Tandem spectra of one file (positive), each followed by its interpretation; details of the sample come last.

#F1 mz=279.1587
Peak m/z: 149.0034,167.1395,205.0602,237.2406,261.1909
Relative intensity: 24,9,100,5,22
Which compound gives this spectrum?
Best ion formula, uncertain: C16H23O4+. A better scan would help confirm this. Some main peaks are unassigned, so the spectrum may be mixed. Retention 834 s.

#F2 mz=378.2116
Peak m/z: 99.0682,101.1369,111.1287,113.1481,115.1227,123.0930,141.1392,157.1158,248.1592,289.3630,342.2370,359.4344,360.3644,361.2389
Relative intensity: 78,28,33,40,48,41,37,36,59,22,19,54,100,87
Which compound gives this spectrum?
Low-mass fragments fit 115.1227 C6H15N2+. Retention 834 s.

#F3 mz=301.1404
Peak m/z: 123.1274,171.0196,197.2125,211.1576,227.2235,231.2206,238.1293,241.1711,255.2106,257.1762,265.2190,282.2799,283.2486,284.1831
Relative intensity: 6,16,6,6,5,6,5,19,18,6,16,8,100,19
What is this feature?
Best ion formula, uncertain: C16H22NaO4+. A better scan would help confirm this. Some main peaks are unassigned, so the spectrum may be mixed. Retention 835 s.

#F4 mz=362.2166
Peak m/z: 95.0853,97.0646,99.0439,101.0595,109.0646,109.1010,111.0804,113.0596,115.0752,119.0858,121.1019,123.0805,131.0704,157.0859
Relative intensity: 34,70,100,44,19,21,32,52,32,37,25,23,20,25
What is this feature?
Best ion formula, uncertain: C17H32NO7+. Estimated probability 0.59. Retention 835 s.

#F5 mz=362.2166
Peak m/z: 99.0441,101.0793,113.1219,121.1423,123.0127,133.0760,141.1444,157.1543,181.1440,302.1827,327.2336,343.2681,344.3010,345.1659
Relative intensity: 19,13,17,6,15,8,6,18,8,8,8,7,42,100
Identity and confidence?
Composition C17H32NO7+; not identified further. A better scan would help confirm this. Some main peaks are unassigned, so the spectrum may be mixed. Retention 836 s.

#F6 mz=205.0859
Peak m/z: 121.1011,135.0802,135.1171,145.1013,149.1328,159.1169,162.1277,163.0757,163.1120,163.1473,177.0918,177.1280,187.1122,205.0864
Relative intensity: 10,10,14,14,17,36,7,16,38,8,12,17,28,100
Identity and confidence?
Precursor loses CO to 177.0918, C2H2O to 163.0757. Best ion formula, uncertain: C12H13O3+. A better scan would help confirm this. Retention 837 s.

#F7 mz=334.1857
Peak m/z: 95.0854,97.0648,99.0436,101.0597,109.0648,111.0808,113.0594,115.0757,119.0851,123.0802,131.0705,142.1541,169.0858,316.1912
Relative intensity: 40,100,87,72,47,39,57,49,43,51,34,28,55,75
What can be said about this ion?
Best ion formula, uncertain: C15H28NO7+. This spectrum alone may not be enough to confirm it. Estimated probability 0.78. Retention 838 s.

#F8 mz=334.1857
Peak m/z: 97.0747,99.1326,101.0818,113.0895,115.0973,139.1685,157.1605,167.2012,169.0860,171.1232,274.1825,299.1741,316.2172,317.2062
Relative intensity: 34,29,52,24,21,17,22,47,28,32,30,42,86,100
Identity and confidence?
Low-mass fragments fit 169.0860 C9H13O3+, 115.0973 C4H11N4+, 101.0818 C3H9N4+. Retention 839 s.

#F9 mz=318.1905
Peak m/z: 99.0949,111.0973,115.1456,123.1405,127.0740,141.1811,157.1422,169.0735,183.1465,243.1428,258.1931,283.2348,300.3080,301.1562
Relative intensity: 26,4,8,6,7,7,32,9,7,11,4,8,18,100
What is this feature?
Composition C15H28NO6+; not identified further. A better scan would help confirm this. Some main peaks are unassigned, so the spectrum may be mixed. Retention 840 s.

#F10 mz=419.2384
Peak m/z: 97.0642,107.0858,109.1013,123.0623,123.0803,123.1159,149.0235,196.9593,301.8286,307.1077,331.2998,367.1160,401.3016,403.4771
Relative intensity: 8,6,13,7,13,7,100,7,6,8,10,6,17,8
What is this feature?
Low-mass fragments fit 123.0803 C8H11O+, 109.1013 C8H13+, 107.0858 C8H11+. Retention 842 s.

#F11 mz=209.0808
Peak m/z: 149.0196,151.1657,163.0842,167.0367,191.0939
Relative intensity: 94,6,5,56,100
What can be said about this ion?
Best ion formula, uncertain: C11H13O4+. Some main peaks are unassigned, so the spectrum may be mixed. Retention 844 s.

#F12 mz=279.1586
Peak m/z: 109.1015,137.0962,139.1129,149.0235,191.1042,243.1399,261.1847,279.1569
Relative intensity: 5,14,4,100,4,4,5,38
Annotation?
Likely formula C16H22O4 ([M+H]+, ion C16H23O4+). Class: Benzene and substituted derivatives. Estimated probability 0.94. Retention 845 s.
Ranked candidates for C16H22O4 [M+H]+: 0.30 Dibutyl phthalate, CCCCOC(=O)c1ccccc1C(=O)OCCCC | 0.07 Diisobutyl phthalate, CC(C)COC(=O)c1ccccc1C(=O)OCC(C)C | 0.05 MEHP, CCCCC(CC)COC(=O)c1ccccc1C(=O)O | 0.58 other

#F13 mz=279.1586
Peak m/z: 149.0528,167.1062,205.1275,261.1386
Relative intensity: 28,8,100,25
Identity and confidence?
Composition C16H23O4+; not identified further. A better scan would help confirm this. Some main peaks are unassigned, so the spectrum may be mixed. Retention 846 s.

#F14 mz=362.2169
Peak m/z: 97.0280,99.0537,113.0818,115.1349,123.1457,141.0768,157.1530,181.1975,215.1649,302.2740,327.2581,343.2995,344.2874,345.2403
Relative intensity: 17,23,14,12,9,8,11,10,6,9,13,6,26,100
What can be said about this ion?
Best ion formula, uncertain: C17H32NO7+. A better scan would help confirm this. Some main peaks are unassigned, so the spectrum may be mixed. Retention 849 s.

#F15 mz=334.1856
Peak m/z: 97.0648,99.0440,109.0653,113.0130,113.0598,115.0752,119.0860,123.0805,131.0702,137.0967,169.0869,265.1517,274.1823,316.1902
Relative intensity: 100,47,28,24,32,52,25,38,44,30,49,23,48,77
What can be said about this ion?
Best ion formula, uncertain: C15H28NO7+. This spectrum alone may not be enough to confirm it. Estimated probability 0.82. Retention 850 s.

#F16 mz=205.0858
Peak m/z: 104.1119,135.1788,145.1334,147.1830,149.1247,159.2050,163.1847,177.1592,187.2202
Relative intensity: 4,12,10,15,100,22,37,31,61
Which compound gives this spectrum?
Best ion formula, uncertain: C12H13O3+. A better scan would help confirm this. Some main peaks are unassigned, so the spectrum may be mixed. Retention 851 s.

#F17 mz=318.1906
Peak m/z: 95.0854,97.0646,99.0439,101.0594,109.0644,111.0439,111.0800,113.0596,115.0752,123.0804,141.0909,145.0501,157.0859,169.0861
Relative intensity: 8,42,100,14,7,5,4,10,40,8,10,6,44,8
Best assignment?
Likely formula C15H24O6 ([M+NH4]+, ion C15H28NO6+). Estimated probability 0.87. Retention 851 s.
Ranked candidates for C15H24O6 [M+NH4]+: 0.11 CC=COC1C(C2COC(C)(C)O2)OC2OC(C)(C)OC21 | 0.89 other

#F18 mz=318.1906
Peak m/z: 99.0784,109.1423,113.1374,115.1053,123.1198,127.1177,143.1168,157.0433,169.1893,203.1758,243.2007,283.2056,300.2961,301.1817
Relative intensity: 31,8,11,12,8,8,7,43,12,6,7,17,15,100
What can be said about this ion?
Composition C15H28NO6+; not identified further. A better scan would help confirm this. Some main peaks are unassigned, so the spectrum may be mixed. Retention 852 s.

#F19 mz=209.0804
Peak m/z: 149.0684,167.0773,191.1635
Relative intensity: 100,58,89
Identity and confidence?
Composition C11H13O4+; not identified further. A better scan would help confirm this. Some main peaks are unassigned, so the spectrum may be mixed. Retention 855 s.

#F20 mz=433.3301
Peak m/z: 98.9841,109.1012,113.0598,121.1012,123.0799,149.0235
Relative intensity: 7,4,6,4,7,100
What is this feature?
Best ion formula, uncertain: C27H45O4+. Estimated probability 0.87. Retention 856 s.

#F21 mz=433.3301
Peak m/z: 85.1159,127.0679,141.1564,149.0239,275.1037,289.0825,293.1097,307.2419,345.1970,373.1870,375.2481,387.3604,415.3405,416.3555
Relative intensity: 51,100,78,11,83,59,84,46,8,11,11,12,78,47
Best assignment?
Best ion formula, uncertain: C27H45O4+. A better scan would help confirm this. Some main peaks are unassigned, so the spectrum may be mixed. Retention 856 s.

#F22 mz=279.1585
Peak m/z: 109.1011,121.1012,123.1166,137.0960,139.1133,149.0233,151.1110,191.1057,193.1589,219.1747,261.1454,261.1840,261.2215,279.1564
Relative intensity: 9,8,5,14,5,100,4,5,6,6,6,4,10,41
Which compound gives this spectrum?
Likely formula C16H22O4 ([M+H]+, ion C16H23O4+). Class: Benzene and substituted derivatives. Estimated probability 0.94. Retention 857 s.
Ranked candidates for C16H22O4 [M+H]+: 0.30 Dibutyl phthalate, CCCCOC(=O)c1ccccc1C(=O)OCCCC | 0.07 Diisobutyl phthalate, CC(C)COC(=O)c1ccccc1C(=O)OCC(C)C | 0.05 MEHP, CCCCC(CC)COC(=O)c1ccccc1C(=O)O | 0.58 other

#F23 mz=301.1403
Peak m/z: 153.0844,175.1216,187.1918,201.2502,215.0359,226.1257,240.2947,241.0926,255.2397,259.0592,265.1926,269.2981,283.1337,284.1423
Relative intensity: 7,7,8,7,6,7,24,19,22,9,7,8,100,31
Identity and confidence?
Best ion formula, uncertain: C16H22NaO4+. Retention 860 s.

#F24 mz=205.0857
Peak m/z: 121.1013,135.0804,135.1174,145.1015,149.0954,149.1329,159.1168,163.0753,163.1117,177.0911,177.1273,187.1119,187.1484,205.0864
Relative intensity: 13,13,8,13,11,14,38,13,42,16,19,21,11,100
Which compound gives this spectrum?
Precursor loses CO to 177.0911, C2H2O to 163.0753. Best ion formula, uncertain: C12H13O3+. A better scan would help confirm this. Retention 860 s.

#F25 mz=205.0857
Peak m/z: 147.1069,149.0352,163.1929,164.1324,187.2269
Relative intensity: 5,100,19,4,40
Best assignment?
Best ion formula, uncertain: C12H13O3+. A better scan would help confirm this. Some main peaks are unassigned, so the spectrum may be mixed. Retention 861 s.

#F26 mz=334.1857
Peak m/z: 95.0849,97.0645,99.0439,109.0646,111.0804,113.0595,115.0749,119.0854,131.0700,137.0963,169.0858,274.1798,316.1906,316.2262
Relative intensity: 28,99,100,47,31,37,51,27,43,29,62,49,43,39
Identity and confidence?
Best ion formula, uncertain: C15H28NO7+. This spectrum alone may not be enough to confirm it. Estimated probability 0.78. Retention 862 s.

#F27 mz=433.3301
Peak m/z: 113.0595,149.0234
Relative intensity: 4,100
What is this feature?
Best ion formula, uncertain: C27H45O4+. Estimated probability 0.87. Retention 865 s.

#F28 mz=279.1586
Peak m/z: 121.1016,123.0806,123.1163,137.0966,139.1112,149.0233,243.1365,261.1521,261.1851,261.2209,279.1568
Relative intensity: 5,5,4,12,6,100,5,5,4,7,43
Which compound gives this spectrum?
Likely formula C16H22O4 ([M+H]+, ion C16H23O4+). Class: Benzene and substituted derivatives. Estimated probability 0.85. Retention 869 s.
Ranked candidates for C16H22O4 [M+H]+: 0.09 Dibutyl phthalate, CCCCOC(=O)c1ccccc1C(=O)OCCCC | 0.05 Diisobutyl phthalate, CC(C)COC(=O)c1ccccc1C(=O)OCC(C)C | 0.04 Octyl hydrogen phthalate, CCCCCCCCOC(=O)c1ccccc1C(=O)O | 0.82 other

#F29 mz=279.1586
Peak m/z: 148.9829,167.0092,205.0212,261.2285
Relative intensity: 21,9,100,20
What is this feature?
Composition C16H23O4+; not identified further. A better scan would help confirm this. Some main peaks are unassigned, so the spectrum may be mixed. Retention 870 s.

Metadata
Sample origin: Homo sapiens
Mass spectrometer: LTQ Orbitrap Velos
Study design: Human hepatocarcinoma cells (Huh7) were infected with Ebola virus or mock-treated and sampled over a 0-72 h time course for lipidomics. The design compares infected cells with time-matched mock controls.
Sample: treatment: mock infection (no virus); method: lipidomics LC-MS/MS positive mode, LTQ Orbitrap Velos; time: 24 h; extract: chloroform/methanol lipid phase (MPLEx); material: hepatocarcinoma cell line cells
Dataset: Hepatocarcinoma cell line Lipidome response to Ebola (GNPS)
